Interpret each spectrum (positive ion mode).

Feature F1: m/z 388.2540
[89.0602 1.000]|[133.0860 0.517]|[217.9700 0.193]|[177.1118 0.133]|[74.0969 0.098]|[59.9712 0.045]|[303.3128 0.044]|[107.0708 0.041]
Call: [M+NH4]+ of C16H34O9, probably Octaethylene glycol, OCCOCCOCCOCCOCCOCCOCCOCCO. Eluted at 4.2 min.
Candidates for C16H34O9 [M+NH4]+, with the chance of each: Octaethylene glycol, OCCOCCOCCOCCOCCOCCOCCOCCO: 0.89 | not listed: 0.11
Annotated peaks: 89.0602 C4H9O2+ | 107.0708 C4H11O3+ | 133.0860 C6H13O3+ | 177.1118 C8H17O4+

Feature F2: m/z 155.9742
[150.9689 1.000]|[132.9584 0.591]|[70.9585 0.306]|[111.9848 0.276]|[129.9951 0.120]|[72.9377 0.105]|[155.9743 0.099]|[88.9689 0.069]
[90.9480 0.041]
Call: Likely inorganic or metal-containing ion. Eluted at 4.3 min.

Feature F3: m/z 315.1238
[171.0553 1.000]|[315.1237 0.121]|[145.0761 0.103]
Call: C19H15N4O+; most likely C19H14N4O as [M+H]+. No structure assigned. Eluted at 5.3 min.
Candidates for C19H14N4O [M+H]+, with the chance of each: 1,3-di(quinolin-6-yl)urea, O=C(Nc1ccc2ncccc2c1)Nc1ccc2ncccc2c1: 0.27 | 1,3-di(quinolin-8-yl)urea, O=C(Nc1cccc2cccnc12)Nc1cccc2cccnc12: 0.07 | 1,3-di(isoquinolin-5-yl)urea, O=C(Nc1cccc2cnccc12)Nc1cccc2cnccc12: 0.04 | 1,3-di(quinolin-5-yl)urea, O=C(Nc1cccc2ncccc12)Nc1cccc2ncccc12: 0.03 | not listed: 0.59
Annotated peaks: 145.0761 C9H9N2+ | 171.0553 C10H7N2O+ | 315.1237 C19H15N4O+ (precursor)

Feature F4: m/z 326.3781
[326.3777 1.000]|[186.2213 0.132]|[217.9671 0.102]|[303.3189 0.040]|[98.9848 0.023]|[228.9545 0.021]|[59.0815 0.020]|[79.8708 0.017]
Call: [M]+ of C22H48N; a weak lead is Didecyl-dimethylammonium, CCCCCCCCCC[N+](C)(C)CCCCCCCCCC or something close to it. Eluted at 4.8 min.

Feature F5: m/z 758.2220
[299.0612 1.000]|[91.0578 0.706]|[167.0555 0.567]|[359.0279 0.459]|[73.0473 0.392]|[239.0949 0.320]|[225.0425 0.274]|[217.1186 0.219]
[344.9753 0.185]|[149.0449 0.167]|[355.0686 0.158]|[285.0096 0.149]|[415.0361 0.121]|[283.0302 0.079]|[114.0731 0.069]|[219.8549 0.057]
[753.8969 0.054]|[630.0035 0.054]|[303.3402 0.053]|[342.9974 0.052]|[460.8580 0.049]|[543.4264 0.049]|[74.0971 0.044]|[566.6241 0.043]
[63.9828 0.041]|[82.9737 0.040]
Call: Likely siloxane background ion. Eluted at 5.9 min.

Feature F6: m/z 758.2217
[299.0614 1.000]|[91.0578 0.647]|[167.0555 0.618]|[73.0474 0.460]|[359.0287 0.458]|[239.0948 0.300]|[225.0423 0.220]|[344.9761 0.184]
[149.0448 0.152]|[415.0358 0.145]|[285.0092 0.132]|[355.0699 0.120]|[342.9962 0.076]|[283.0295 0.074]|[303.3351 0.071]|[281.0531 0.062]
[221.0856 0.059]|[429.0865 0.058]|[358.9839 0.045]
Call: Likely siloxane background ion. Eluted at 4.5 min.

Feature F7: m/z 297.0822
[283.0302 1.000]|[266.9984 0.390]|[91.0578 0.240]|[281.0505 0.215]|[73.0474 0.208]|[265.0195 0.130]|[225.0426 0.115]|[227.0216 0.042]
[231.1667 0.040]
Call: Likely iron adduct ion: FeC10H25O4S+. Eluted at 4.0 min.

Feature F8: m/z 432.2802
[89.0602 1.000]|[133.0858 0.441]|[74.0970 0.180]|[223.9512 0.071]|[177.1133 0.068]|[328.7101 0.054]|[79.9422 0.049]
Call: [M+NH4]+ of C18H38O10, probably Nonaethylene glycol, OCCOCCOCCOCCOCCOCCOCCOCCOCCO. Eluted at 4.6 min.
Candidates for C18H38O10 [M+NH4]+, with the chance of each: Nonaethylene glycol, OCCOCCOCCOCCOCCOCCOCCOCCOCCO: 0.84 | not listed: 0.16
Annotated peaks: 89.0602 C4H9O2+ | 133.0858 C6H13O3+ | 177.1133 C8H17O4+

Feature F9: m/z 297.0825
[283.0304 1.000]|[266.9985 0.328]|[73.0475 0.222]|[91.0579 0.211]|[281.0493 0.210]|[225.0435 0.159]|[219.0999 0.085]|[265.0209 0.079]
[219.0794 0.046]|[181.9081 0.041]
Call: Likely iron adduct ion: FeC10H25O4S+. Eluted at 4.9 min.

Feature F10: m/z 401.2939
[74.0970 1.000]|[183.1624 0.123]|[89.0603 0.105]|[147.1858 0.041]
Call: Low-mass fragments fit 89.0603 C4H9O2+, 74.0970 C4H12N+. Eluted at 5.8 min.

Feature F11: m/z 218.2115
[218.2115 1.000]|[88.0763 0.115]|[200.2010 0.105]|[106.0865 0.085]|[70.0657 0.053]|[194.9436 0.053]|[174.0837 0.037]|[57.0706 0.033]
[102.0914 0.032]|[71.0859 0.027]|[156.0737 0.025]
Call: Tentatively 2-[2-hydroxyethyl(octyl)amino]ethanol, CCCCCCCCN(CCO)CCO (C12H27NO2, [M+H]+). Class: Organonitrogen compounds. Eluted at 5.2 min.
Candidates, with the chance of each: 2-[2-hydroxyethyl(octyl)amino]ethanol, CCCCCCCCN(CCO)CCO as [M+H]+: 0.58 | Dodecanoic acid, CCCCCCCCCCCC(=O)O as [M+NH4]+: 0.07 | not listed: 0.35
Annotated peaks: 57.0706 C4H9+ | 70.0657 C4H8N+ | 71.0859 C5H11+ | 88.0763 C4H10NO+ | 102.0914 C5H12NO+ | 106.0865 C4H12NO2+ | 200.2010 C12H26NO+ | 218.2115 C12H28NO2+ (precursor)

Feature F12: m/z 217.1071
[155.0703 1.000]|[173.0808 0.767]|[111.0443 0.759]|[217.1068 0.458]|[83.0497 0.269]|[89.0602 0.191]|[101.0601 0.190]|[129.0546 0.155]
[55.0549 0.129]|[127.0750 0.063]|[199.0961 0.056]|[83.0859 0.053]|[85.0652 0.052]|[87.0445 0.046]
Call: [M+H]+ of C10H16O5; a weak lead is Lactone G (AA-DEG), O=C1CCCCC(=O)OCCOCCO1 or something close to it. Eluted at 5.0 min.
Candidates for C10H16O5 [M+H]+, with the chance of each: Lactone G (AA-DEG), O=C1CCCCC(=O)OCCOCCO1: 0.35 | not listed: 0.65
Annotated peaks: 55.0549 C4H7+ | 83.0497 C5H7O+ | 83.0859 C6H11+ | 85.0652 C5H9O+ | 87.0445 C4H7O2+ | 89.0602 C4H9O2+ | 101.0601 C5H9O2+ | 111.0443 C6H7O2+ | 127.0750 C7H11O2+ | 129.0546 C6H9O3+ | 155.0703 C8H11O3+ | 173.0808 C8H13O4+ | 199.0961 C10H15O4+ | 217.1068 C10H17O5+ (precursor)

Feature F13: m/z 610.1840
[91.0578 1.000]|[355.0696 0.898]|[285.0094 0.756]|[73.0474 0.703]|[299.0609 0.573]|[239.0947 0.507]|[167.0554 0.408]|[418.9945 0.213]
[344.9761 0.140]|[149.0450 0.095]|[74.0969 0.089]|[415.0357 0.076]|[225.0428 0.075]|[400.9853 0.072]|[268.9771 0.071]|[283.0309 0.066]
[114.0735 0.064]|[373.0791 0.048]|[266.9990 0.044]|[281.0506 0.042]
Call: Likely siloxane background ion. Eluted at 5.5 min.

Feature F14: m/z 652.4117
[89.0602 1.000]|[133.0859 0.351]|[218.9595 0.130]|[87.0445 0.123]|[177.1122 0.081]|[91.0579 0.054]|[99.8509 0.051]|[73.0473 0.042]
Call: [M+NH4]+ of C28H58O15, probably HO-PEG14-OH, OCCOCCOCCOCCOCCOCCOCCOCCOCCOCCOCCOCCOCCOCCO. Class: Organooxygen compounds. Eluted at 5.4 min.
Candidates for C28H58O15 [M+NH4]+, with the chance of each: HO-PEG14-OH, OCCOCCOCCOCCOCCOCCOCCOCCOCCOCCOCCOCCOCCOCCO: 0.84 | not listed: 0.16
Annotated peaks: 87.0445 C4H7O2+ | 89.0602 C4H9O2+ | 133.0859 C6H13O3+ | 177.1122 C8H17O4+

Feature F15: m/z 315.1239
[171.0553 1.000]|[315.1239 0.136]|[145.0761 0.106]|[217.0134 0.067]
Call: C19H15N4O+; most likely C19H14N4O as [M+H]+. No structure assigned. Eluted at 4.1 min.
Candidates for C19H14N4O [M+H]+, with the chance of each: 1,3-di(quinolin-6-yl)urea, O=C(Nc1ccc2ncccc2c1)Nc1ccc2ncccc2c1: 0.27 | 1,3-di(quinolin-8-yl)urea, O=C(Nc1cccc2cccnc12)Nc1cccc2cccnc12: 0.07 | 1,3-di(isoquinolin-5-yl)urea, O=C(Nc1cccc2cnccc12)Nc1cccc2cnccc12: 0.04 | 1,3-di(quinolin-5-yl)urea, O=C(Nc1cccc2ncccc12)Nc1cccc2ncccc12: 0.03 | not listed: 0.59
Annotated peaks: 145.0761 C9H9N2+ | 171.0553 C10H7N2O+ | 315.1239 C19H15N4O+ (precursor)

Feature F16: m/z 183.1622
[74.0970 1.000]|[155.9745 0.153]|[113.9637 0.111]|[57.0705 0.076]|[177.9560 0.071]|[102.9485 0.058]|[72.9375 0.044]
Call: Low-mass fragments fit 74.0970 C4H12N+. Eluted at 4.6 min.

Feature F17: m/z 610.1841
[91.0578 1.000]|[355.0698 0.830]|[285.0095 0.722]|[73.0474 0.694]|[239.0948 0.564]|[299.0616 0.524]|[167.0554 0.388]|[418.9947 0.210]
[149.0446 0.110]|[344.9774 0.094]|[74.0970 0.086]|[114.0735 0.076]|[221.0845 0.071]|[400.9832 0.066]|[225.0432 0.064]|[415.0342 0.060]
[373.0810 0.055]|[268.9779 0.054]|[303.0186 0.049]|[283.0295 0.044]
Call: Likely siloxane background ion. Eluted at 4.7 min.

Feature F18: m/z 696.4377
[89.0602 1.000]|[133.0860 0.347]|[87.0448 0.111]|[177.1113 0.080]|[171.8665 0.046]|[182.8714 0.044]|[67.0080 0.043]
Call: [M+NH4]+ of C30H62O16, probably HO-PEG15-OH, OCCOCCOCCOCCOCCOCCOCCOCCOCCOCCOCCOCCOCCOCCOCCO. Eluted at 5.6 min.
Candidates for C30H62O16 [M+NH4]+, with the chance of each: HO-PEG15-OH, OCCOCCOCCOCCOCCOCCOCCOCCOCCOCCOCCOCCOCCOCCOCCO: 0.88 | not listed: 0.12
Annotated peaks: 87.0448 C4H7O2+ | 89.0602 C4H9O2+ | 133.0860 C6H13O3+

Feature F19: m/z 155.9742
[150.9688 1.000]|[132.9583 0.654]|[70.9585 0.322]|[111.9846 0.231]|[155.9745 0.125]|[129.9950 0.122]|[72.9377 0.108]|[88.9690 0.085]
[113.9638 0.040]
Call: Likely inorganic or metal-containing ion. Eluted at 5.3 min.

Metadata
MS platform: Q Exactive HF
Run type: blank
Data set: Non-targeted metabolomics of Escherichia coli and Synechococcus elongatus cell extract WT and deltacutA mutant
Keywords: CutA, PII-like
